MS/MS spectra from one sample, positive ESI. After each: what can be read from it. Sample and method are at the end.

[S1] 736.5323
major, over 25%: m/z 184.0738 [C5H15NO4P+]; 185.0770; 563.5085 [C39H65NO+•]; 601.5240 [C39H69O4+]; 625.5208 [C41H69O4+]; 704.5618
moderate, 5 to 25%: m/z 186.0787; 359.2595 [C23H35O3+]; 361.2766 [C23H37O3+]; 373.2759 [C24H37O3+]; 376.2629; 378.2811 [C26H36NO+]; 595.5112 [C40H67O3+]; 704.5274
Result: Tentative composition C42H75NO7P+. This scan alone may not settle the call. Estimated probability 0.80. RT 6.5 min.

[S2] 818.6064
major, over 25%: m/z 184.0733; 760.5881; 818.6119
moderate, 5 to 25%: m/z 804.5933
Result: Tentative composition C48H85NO7P+. RT 6.7 min.

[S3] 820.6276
major, over 25%: m/z 184.0733 [C5H15NO4P+]; 806.6052 [C47H85NO7P+ (loss of CH2)]; 808.5856; 820.6248 [C48H87NO7P+ precursor]
moderate, 5 to 25%: m/z 625.5180; 651.5400; 749.5121; 789.6123; 790.6167 [C47H85NO6P+ (loss of CH2O)]; 798.6057
minor, up to 5%: m/z 603.5333; 679.5604; 790.5558; 798.5496
Result: Tentative composition C48H87NO7P+. This scan alone may not settle the call. Estimated probability 0.78. RT 6.8 min.

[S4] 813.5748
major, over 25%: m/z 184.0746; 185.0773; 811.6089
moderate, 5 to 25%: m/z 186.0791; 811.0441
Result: Likely formula C44H78NO9P ([M+NH4]+, ion C44H82N2O9P+). RT 6.9 min.

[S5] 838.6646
major, over 25%: m/z 184.0742 [C5H15NO4P+]; 836.6214
moderate, 5 to 25%: m/z 185.0769; 186.0779
minor, up to 5%: m/z 835.9743
Result: Tentative composition C49H93NO7P+. Estimated probability 0.61. RT 7.0 min.

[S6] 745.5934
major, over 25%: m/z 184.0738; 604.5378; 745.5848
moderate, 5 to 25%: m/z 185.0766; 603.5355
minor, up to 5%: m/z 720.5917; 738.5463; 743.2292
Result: Formula candidates: C41H81N2O9+ (score 0.19, explains 83%). RT 7.0 min.

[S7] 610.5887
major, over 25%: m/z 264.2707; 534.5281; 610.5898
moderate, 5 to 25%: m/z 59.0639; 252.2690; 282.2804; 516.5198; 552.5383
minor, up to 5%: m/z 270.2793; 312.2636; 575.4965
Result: Formula candidates: C37H76N3O3+ (score 0.11, explains 65%). RT 7.1 min.

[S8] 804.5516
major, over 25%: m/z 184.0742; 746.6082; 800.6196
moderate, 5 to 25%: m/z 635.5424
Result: Tentative composition C46H79NO8P+. This scan alone may not settle the call. Much of the strong signal is not assigned to this ion. RT 7.1 min.

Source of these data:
Organism or sample type: Rattus norvegicus
Preparation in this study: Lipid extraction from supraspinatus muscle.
Sample: setting: right shoulder; material: supraspinatus muscle; time: 10 days after surgery; health: rotator cuff tear
Title: Metabolomics Workbench ST000666 - GNPS - Rat Rotator Cuff Lipidomics
Repository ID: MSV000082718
